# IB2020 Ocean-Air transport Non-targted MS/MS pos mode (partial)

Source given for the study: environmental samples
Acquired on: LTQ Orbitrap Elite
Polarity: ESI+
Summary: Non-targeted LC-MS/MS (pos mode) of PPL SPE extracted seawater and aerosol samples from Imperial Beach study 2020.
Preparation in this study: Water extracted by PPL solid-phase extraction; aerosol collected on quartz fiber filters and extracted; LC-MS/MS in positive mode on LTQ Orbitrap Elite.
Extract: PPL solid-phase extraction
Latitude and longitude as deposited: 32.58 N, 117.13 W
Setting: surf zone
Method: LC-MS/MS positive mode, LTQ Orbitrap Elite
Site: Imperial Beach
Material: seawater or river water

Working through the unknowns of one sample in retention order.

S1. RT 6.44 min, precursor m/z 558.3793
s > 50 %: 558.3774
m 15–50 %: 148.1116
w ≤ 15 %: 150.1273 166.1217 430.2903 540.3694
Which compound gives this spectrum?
Small ions: 166.1217 C10H16NO+, 150.1273 C10H16N+, 148.1116 C10H14N+.

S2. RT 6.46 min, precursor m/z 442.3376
s > 50 %: 59.0488 [C3H7O+] 117.0905 [C6H13O2+]
m 15–50 %: 175.1327 [C9H19O3+]
w ≤ 15 %: 57.0334 [C3H5O+] 99.0797 [C6H11O+] 102.8887 117.0544 [C5H9O3+] 198.2486 233.1748 [C12H25O4+] 314.2097 410.2234 424.2133 424.2810 431.9945
What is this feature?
Likely PPG (7), CC(O)COC(C)COC(C)COC(C)COC(C)COC(C)COC(C)CO (C21H44O8, [M+NH4]+). Likely class: Organooxygen compounds.
Candidates for C21H44O8 [M+NH4]+, with the chance of each: 0.83 PPG (7), CC(O)COC(C)COC(C)COC(C)COC(C)COC(C)COC(C)CO | 0.03 CC(O)COCC(C)OCC(C)OCC(C)OCC(C)OCC(C)OCC(C)O | 0.14 none of these

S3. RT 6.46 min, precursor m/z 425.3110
s > 50 %: 59.0487 [C3H7O+] 117.0905 [C6H13O2+]
m 15–50 %: 175.1318 [C9H19O3+] 288.1944 408.2888
w ≤ 15 %: 58.9187 91.9544 99.0798 [C6H11O+] 121.1000 [C9H13+] 135.0792 [C9H11O+] 139.1108 [C9H15O+] 149.0961 [C10H13O+] 159.0794 [C11H11O+] 161.0952 [C11H13O+] 173.0939 192.1375 200.0941 233.1530 [C15H21O2+] 255.1014 273.1480 290.9958 296.2264 363.1749 363.2224 379.1870 379.2233 393.1490 407.2170
What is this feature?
Likely PPG (7), CC(O)COC(C)COC(C)COC(C)COC(C)COC(C)COC(C)CO (C21H44O8, [M+H]+). Likely class: Organooxygen compounds.
Candidates for C21H44O8 [M+H]+, with the chance of each: 0.83 PPG (7), CC(O)COC(C)COC(C)COC(C)COC(C)COC(C)COC(C)CO | 0.08 CC(O)COCC(C)OCC(C)OCC(C)OCC(C)OCC(C)OCC(C)O | 0.09 none of these

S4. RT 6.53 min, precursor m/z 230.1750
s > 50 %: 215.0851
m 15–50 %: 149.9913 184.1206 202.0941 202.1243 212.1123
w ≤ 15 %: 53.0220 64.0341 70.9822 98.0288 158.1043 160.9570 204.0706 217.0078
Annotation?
Best ion formula, uncertain: C12H24NO3+.

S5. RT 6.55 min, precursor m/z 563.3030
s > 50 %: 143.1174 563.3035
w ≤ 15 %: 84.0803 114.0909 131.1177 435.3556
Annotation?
Small ions: 143.1174 C7H15N2O+, 114.0909 C6H12NO+, 84.0803 C5H10N+.

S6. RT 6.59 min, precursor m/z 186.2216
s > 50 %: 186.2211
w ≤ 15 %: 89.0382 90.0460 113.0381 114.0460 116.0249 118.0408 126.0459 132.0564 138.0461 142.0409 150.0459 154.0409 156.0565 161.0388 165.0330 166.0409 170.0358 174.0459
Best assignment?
Unassigned.

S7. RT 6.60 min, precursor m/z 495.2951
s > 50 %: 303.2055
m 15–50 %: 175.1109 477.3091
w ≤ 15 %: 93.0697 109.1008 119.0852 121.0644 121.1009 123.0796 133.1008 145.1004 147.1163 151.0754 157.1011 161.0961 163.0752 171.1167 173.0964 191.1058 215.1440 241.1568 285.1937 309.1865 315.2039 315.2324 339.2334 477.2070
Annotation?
Best ion formula, uncertain: C27H43O8+. This scan alone may not settle the call.

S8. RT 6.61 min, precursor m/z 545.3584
s > 50 %: 545.3569 [precursor]
m 15–50 %: 527.3460 [C31H47N2O5+ (H2O lost)]
w ≤ 15 %: 117.0540 [C5H9O3+] 135.0799 [C9H11O+] 147.0793 [C10H11O+] 161.0952 [C11H13O+] 177.0910 [C11H13O2+] 481.3017 499.2417 501.2413 513.3304 [C30H45N2O5+ (CH4O lost)] 527.2201
What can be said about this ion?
Best ion formula, uncertain: C31H49N2O6+. This scan alone may not settle the call.

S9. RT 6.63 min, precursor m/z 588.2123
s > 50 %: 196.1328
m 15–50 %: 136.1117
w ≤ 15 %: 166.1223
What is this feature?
Tentative formulas, best first: C22H38NO17+ (100% of fragment height). If C22H38NO17+: main product ions: 196.1328 C11H18NO2+, 166.1223 C10H16NO+, 136.1117 C9H14N+.

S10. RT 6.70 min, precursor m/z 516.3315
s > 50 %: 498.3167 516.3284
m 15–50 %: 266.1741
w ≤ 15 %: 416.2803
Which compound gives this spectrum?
Best ion formula, uncertain: C30H46NO6+. This scan alone may not settle the call.

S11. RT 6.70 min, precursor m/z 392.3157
s > 50 %: 357.2775 [C24H37O2+ (H2O + NH3 lost)] 374.3039 [C24H40NO2+ (H2O lost)]
w ≤ 15 %: 109.1008 [C8H13+] 135.1160 [C10H15+] 149.1317 [C11H17+] 161.1318 [C12H17+] 163.1474 [C12H19+] 175.1476 [C13H19+] 195.1372 [C12H19O2+] 201.1635 [C15H21+] 215.1790 [C16H23+] 221.1525 [C14H21O2+] 247.1684 [C16H23O2+] 261.1843 [C17H25O2+] 275.1992 [C18H27O2+] 311.2726 [C23H35+ (CH7NO3 lost)] 321.2576 339.2675 [C24H35O+ (2 H2O + NH3 lost)] 392.3121 [precursor]
Identity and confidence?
Tentatively CC(CCC(=O)O)C1CCC2C3C(O)CC4CC(N)CCC4(C)C3CCC12C or a related isomer (C24H41NO3, [M+H]+). Likely class: Steroids and steroid derivatives.
Candidates for C24H41NO3 [M+H]+, with the chance of each: 0.11 CC(CCC(=O)O)C1CCC2C3C(O)CC4CC(N)CCC4(C)C3CCC12C | 0.08 CC(CCC(=O)O)C1CCC2C3CCC4CC(N)CCC4(C)C3CC(O)C12C | 0.81 none of these

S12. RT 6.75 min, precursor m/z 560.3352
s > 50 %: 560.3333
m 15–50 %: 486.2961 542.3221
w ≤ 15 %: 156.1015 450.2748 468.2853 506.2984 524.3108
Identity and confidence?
Losses from the precursor: H2O to 542.3221. Tentative formulas, best first: C28H51NO8P+ (96% of fragment height); C33H47NNaO5+ (96% of fragment height). The first would be C28H50NO8P as [M+H]+. If C28H51NO8P+: peaks explained: 542.3221 C28H49NO7P+, 524.3108 C28H47NO6P+, 486.2961 C25H45NO6P+, 468.2853 C25H43NO5P+, 450.2748 C25H41NO4P+, 156.1015 C8H14NO2+.

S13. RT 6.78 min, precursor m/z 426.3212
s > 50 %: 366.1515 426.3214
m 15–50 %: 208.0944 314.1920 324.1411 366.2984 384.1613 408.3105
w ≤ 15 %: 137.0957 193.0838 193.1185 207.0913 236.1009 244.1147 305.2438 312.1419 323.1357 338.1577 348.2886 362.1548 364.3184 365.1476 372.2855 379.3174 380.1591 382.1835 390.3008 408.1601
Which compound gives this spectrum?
Ion C24H44NO5+, likely [M+H]+ of C24H43NO5; structure open. Some main peaks are unassigned, so the spectrum may be mixed.

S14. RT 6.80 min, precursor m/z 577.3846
s > 50 %: 577.3831 [precursor]
m 15–50 %: 559.3720 [C32H51N2O6+ (H2O lost)]
w ≤ 15 %: 170.1533 [C10H20NO+] 437.2998 [C24H41N2O5+] 438.3031 461.3345 [C27H45N2O4+] 541.3602 [C32H49N2O5+ (2 H2O lost)] 560.3755
Annotation?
Best ion formula, uncertain: C32H53N2O7+.

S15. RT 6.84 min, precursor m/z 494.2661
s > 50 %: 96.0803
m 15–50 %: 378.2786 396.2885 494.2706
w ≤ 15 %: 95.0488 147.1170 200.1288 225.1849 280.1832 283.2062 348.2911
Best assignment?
Losses from the precursor: H3PO4 to 396.2885. Small ions: 96.0803 C6H10N+, 95.0488 C6H7O+.

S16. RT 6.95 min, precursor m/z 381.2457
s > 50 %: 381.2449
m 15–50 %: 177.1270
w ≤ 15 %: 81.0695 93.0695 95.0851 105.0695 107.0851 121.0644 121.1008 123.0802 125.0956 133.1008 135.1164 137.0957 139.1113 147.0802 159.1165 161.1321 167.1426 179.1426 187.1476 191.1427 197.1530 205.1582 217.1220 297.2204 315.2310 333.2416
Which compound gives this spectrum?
Losses from the precursor: CH4S to 333.2416. Tentative formulas, best first: C22H37O3S+ (100% of fragment height). If C22H37O3S+: fragments: 333.2416 C21H33O3+, 315.2310 C21H31O2+, 297.2204 C21H29O+, 217.1220 C14H17O2+, 205.1582 C14H21O+, 197.1530 C12H21O2+, 191.1427 C13H19O+, 187.1476 C14H19+, 179.1426 C12H19O+, 177.1270 C12H17O+, 167.1426 C11H19O+, 161.1321 C12H17+, 159.1165 C12H15+, 147.0802 C10H11O+, 139.1113 C9H15O+, 137.0957 C9H13O+, 135.1164 C10H15+, 133.1008 C10H13+, 125.0956 C8H13O+, 123.0802 C8H11O+, 121.1008 C9H13+, 121.0644 C8H9O+, 107.0851 C8H11+, 105.0695 C8H9+, 95.0851 C7H11+, 93.0695 C7H9+, 81.0695 C6H9+.

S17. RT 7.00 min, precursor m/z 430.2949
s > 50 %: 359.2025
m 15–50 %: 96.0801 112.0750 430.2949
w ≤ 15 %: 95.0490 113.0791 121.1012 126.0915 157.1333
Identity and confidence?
Composition C26H40NO4+; not identified further. This scan alone may not settle the call.

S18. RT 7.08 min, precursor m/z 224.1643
s > 50 %: 224.1637 [precursor]
m 15–50 %: 206.1532 [C13H20NO+ (H2O lost)]
w ≤ 15 %: 164.1063 [C10H14NO+ (C3H8O lost)]
What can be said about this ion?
Ion C13H22NO2+, likely [M+H]+ of C13H21NO2; structure open.

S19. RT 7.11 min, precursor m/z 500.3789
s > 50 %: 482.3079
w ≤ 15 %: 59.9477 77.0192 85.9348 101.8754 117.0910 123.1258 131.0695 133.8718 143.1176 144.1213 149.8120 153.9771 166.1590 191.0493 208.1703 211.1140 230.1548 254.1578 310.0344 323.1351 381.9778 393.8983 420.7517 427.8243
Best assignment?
Composition C24H54NO9+; not identified further. This scan alone may not settle the call.
